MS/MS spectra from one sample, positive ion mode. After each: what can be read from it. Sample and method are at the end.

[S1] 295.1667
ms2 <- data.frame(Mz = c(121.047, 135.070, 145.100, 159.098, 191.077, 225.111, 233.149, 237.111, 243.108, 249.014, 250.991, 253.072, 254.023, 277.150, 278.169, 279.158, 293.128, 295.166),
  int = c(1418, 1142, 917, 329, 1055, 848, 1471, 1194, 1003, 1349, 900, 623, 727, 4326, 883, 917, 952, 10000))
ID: Tentative composition C15H23N2O4+. A better scan would help confirm this. Retention 3.3 min.

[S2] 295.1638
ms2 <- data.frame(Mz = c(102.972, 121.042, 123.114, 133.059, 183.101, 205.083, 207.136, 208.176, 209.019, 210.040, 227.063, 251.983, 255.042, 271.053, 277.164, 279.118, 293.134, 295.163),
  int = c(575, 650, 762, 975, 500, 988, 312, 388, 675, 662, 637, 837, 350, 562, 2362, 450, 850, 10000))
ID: Tentative composition C15H23N2O4+. A better scan would help confirm this. Retention 3.3 min.

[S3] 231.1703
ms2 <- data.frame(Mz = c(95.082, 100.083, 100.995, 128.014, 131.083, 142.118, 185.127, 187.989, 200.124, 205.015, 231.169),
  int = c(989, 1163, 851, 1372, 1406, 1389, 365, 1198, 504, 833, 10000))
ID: Tentative composition C11H23N2O3+. A better scan would help confirm this. Retention 3.4 min.

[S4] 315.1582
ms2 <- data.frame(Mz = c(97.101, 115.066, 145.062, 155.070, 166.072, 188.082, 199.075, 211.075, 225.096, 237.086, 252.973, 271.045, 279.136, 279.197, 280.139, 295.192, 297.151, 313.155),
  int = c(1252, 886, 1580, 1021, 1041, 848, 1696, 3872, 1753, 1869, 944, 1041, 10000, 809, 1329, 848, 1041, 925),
  annotation = c("C7H13+", NA, NA, "C8H11O3+", NA, NA, "C13H11O2+", "C14H11O2+", NA, NA, NA, NA, "C19H19O2+ (2 H2O lost)", NA, NA, NA, NA, NA))
ID: Ion C19H23O4+, likely [M+H]+ of C19H22O4; structure open. Confidence 0.84. Retention 3.6 min.

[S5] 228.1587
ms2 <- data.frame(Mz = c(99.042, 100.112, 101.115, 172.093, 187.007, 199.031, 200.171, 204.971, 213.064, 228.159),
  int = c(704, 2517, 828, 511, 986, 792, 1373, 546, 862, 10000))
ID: Tentative composition C12H22NO3+. Retention 3.7 min.

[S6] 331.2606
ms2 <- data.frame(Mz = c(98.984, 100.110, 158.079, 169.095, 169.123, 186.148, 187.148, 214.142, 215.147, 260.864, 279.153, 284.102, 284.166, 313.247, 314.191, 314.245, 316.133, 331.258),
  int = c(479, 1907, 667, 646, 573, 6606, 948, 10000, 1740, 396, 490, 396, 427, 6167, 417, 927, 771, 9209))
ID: Formula candidates: C17H35N2O4+ (46% of fragment height). The first would be C17H34N2O4 as [M+H]+. Assuming C17H35N2O4+: main product ions: 313.247 C17H33N2O3+, 214.142 C11H20NO3+, 186.148 C10H20NO2+, 169.123 C10H17O2+. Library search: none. Retention 3.7 min.

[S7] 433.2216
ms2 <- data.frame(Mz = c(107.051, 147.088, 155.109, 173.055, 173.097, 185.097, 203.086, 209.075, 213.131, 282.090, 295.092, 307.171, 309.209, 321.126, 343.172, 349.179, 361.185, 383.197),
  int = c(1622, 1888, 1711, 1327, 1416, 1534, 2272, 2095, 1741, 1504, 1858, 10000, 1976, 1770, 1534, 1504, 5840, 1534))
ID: Tentative composition C24H33O7+. A better scan would help confirm this. Some main peaks are unassigned, so the spectrum may be mixed. Retention 3.8 min.

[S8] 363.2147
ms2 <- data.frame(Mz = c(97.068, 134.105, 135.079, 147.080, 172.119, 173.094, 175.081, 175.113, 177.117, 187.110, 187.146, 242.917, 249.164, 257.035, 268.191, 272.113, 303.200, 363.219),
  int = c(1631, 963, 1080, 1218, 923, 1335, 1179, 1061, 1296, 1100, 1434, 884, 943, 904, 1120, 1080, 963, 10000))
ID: Composition C21H31O5+; not identified further. A better scan would help confirm this. Retention 3.8 min.

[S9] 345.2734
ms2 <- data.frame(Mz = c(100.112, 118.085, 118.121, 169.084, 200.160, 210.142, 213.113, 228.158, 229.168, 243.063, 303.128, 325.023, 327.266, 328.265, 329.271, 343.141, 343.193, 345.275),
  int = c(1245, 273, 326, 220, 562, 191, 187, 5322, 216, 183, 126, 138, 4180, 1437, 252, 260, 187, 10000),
  annotation = c("C6H14N+", "C5H12NO2+", NA, NA, NA, NA, NA, "C12H22NO3+", "C15H21N2+", NA, NA, NA, "C18H35N2O3+ (H2O lost)", NA, NA, NA, NA, "C18H37N2O4+ precursor"))
ID: Ion C18H37N2O4+, likely [M+H]+ of C18H36N2O4; structure open. A better scan would help confirm this. Confidence 0.89. Retention 3.8 min.
Possible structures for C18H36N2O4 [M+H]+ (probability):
- N,N'-bis[(2S)-1-hydroxy-4-methylpentan-2-yl]hexanediamide, CC(C)CC(CO)NC(=O)CCCCC(=O)NC(CO)CC(C)C (10%)
- bis[2-(diethylamino)ethyl] hexanedioate, CCN(CC)CCOC(=O)CCCCC(=O)OCCN(CC)CC (4%)
- none of these (86%)

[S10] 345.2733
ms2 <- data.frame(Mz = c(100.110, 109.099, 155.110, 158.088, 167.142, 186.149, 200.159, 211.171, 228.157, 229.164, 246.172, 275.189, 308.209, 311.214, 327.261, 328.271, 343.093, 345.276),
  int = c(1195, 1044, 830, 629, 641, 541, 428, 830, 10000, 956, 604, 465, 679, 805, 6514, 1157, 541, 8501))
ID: Tentative composition C18H37N2O4+. A better scan would help confirm this. Retention 3.9 min.

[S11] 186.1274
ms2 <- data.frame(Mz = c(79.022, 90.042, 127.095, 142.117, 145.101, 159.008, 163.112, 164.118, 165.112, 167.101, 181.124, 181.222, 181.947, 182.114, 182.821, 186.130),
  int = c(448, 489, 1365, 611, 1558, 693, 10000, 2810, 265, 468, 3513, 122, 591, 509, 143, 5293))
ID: By mass alone: 145.101 C11H13+. Formula: undetermined. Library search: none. Retention 3.9 min.

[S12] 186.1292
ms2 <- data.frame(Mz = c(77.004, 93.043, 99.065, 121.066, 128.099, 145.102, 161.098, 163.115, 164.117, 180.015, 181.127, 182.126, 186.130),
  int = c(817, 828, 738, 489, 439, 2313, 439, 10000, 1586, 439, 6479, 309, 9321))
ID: By mass alone: 145.102 C11H13+. Formula: undetermined. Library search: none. Retention 4.0 min.

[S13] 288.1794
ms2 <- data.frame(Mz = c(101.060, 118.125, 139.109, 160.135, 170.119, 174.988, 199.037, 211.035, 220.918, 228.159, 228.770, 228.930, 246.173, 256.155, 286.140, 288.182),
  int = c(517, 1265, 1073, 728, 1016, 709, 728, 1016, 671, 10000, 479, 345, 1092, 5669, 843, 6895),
  annotation = c("C5H9O2+", NA, NA, NA, NA, NA, NA, NA, NA, "C12H22NO3+ (C2H4O2 lost)", NA, NA, NA, "C13H22NO4+ (CH4O lost)", NA, "C14H26NO5+ precursor"))
ID: Tentative composition C14H26NO5+. A better scan would help confirm this. Confidence 0.86. Retention 4.2 min.

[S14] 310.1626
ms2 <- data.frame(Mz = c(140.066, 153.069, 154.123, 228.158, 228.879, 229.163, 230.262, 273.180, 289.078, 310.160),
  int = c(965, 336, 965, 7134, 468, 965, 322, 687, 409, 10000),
  annotation = c(NA, "C12H9+", "C9H16NO+", NA, NA, NA, NA, NA, NA, "C14H25NNaO5+ precursor"))
ID: Tentative composition C14H25NNaO5+. Confidence 0.52. Retention 4.2 min.

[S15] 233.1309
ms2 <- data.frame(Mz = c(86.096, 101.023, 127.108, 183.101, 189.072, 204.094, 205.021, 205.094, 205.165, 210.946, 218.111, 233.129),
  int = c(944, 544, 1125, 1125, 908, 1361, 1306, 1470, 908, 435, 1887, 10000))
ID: By mass alone: 86.096 C5H12N+. Possible markers: 86.096 (leucine or isoleucine immonium). Formula: undetermined. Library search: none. Retention 4.2 min.

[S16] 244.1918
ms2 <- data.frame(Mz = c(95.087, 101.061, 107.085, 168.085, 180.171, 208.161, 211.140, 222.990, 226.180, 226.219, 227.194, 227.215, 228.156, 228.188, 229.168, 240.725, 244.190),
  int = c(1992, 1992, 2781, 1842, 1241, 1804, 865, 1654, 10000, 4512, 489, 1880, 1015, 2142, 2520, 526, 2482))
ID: Ion C13H26NO3+, likely [M+H]+ of C13H25NO3; structure open. Retention 4.2 min.

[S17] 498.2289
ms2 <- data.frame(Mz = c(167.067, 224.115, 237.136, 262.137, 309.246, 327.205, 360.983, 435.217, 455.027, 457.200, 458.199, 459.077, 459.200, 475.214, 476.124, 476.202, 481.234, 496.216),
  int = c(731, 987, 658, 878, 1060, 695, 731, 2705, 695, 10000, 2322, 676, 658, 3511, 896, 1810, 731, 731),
  annotation = c(NA, NA, NA, NA, NA, NA, NA, NA, NA, "C30H25N4O+ (C2H3N lost)", "C29H24N5O+ (C3H4 lost)", NA, NA, NA, NA, NA, NA, NA))
ID: Tentative composition C32H28N5O+. Confidence 0.69. Retention 4.3 min.

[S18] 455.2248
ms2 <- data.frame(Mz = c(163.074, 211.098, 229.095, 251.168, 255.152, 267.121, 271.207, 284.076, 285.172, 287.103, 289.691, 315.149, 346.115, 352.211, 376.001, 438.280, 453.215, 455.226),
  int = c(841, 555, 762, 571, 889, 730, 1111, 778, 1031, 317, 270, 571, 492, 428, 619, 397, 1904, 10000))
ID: Tentative composition C21H36NaO9+. Another ion of the same compound would help confirm this. Retention 4.4 min.

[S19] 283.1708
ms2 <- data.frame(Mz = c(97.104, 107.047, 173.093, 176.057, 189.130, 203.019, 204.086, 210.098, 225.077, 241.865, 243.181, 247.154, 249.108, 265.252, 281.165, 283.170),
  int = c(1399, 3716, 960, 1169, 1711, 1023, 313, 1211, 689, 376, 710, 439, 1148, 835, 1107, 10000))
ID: Tentative composition C19H23O2+. A better scan would help confirm this. Some main peaks are unassigned, so the spectrum may be mixed. Retention 4.5 min.

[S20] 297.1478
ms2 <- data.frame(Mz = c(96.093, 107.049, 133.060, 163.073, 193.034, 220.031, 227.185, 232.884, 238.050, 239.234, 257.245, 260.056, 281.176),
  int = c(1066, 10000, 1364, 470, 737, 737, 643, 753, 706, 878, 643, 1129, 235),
  annotation = c(NA, "C7H7O+", NA, NA, NA, NA, NA, NA, NA, NA, NA, NA, NA))
ID: Ion C19H21O3+, likely [M+H]+ of C19H20O3; structure open. Confidence 0.81. Retention 4.5 min.
Possible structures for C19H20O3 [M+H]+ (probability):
- Platyphyllenone, O=C(C=CCCc1ccc(O)cc1)CCc1ccc(O)cc1 (38%)
- none of these (62%)

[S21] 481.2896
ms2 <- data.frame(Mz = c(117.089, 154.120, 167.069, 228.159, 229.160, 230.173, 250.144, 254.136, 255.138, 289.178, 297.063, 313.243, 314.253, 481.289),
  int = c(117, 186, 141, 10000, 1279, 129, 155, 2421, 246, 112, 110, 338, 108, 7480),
  annotation = c(NA, NA, NA, "C12H22NO3+", NA, NA, NA, "C11H21NNaO4+", NA, NA, NA, NA, NA, "C23H42N2NaO7+ precursor"))
ID: Ion C23H42N2NaO7+, likely [M+Na]+ of C23H42N2O7; structure open. Confidence 0.78. Retention 4.6 min.

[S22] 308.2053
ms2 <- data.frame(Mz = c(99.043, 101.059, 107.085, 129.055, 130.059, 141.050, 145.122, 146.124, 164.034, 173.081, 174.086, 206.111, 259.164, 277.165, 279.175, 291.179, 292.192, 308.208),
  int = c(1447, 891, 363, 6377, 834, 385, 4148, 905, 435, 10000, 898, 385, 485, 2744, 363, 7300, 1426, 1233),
  annotation = c("C5H7O2+", "C5H9O2+", NA, "C6H9O3+", NA, NA, "C8H17O2+", NA, NA, NA, NA, NA, NA, "C13H25O6+ (CH5N lost)", NA, "C14H27O6+ (NH3 lost)", NA, "C14H30NO6+ precursor"))
ID: Ion C14H30NO6+, likely [M+NH4]+ of C14H26O6; structure open. Confidence 0.97. Retention 4.7 min.
Possible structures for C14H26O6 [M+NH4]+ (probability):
- CCCCOCCOCCOC(=O)CCCC(=O)OC (in silico) (12%)
- none of these (88%)

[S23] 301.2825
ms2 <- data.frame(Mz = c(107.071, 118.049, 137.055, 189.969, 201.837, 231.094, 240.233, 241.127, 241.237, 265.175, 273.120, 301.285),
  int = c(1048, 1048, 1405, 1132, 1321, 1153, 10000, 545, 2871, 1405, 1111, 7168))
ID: Tentative composition C17H37N2O2+. A better scan would help confirm this. Retention 4.8 min.

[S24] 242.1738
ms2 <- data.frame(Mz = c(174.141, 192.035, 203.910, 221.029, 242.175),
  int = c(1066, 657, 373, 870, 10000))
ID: Tentative composition C13H24NO3+. A better scan would help confirm this. Retention 4.8 min.

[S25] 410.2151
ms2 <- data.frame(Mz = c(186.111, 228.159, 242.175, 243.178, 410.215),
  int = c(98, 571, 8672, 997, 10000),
  annotation = c(NA, "C12H22NO3+", "C13H24NO3+", NA, "C19H33NNaO7+ precursor"))
ID: Tentative composition C19H33NNaO7+. Another ion of the same compound would help confirm this. Confidence 0.72. Retention 4.8 min.

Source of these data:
Source: Homo sapiens
Mass spectrometer: maXis
Preparation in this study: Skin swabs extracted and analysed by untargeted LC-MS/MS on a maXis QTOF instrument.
Material: skin swab
Clinical group: psoriasis
Title: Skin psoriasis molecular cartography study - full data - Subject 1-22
